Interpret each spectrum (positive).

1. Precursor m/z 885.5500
547.322 -> I=6
607.346 -> I=100 C34H47N4O6+
825.659 -> I=14
826.666 -> I=10
857.685 -> I=21
867.804 -> I=12
Which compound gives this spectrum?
Tentatively Pheophytin-b, C=Cc1c(C)c2cc3nc(c4c5[nH]c(cc6nc(cc1[nH]2)C(C=O)=C6CC)c(C)c5C(=O)C4C(=O)OC)C(CCC(=O)OCC=C(C)CCCC(C)CCCC(C)CCCC(C)C)C3C or a related isomer (C55H72N4O6, [M+H]+). Class: Tetrapyrroles and derivatives. This scan alone may not settle the call. Observed at 1354 s.
Ranked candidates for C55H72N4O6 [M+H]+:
- Pheophytin-b, C=Cc1c(C)c2cc3nc(c4c5[nH]c(cc6nc(cc1[nH]2)C(C=O)=C6CC)c(C)c5C(=O)C4C(=O)OC)C(CCC(=O)OCC=C(C)CCCC(C)CCCC(C)CCCC(C)C)C3C (61%)
- something else (39%)

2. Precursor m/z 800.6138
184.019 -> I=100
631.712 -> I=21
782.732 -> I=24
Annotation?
Best ion formula, uncertain: C45H87NO8P+. Some main peaks are unassigned, so the spectrum may be mixed. Observed at 1356 s.

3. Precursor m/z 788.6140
184.016 -> I=100 C7H7NO3P+
394.211 -> I=7
770.778 -> I=16
Identity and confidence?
Likely formula C44H86NO8P ([M+H]+, ion C44H87NO8P+). Class: Glycerophospholipids. Observed at 1357 s.

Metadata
Source given for the study: soil microbial community
Acquired on: LTQ Orbitrap Velos Pro
Material: arid grassland soil
Method: LC-MS/MS positive mode, reversed-phase lipidomics
Treatment: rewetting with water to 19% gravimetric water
Time: 90 min after wet-up
Data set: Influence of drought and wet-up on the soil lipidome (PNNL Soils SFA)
Tags: soil lipidomics, drought, wet-up
Accession: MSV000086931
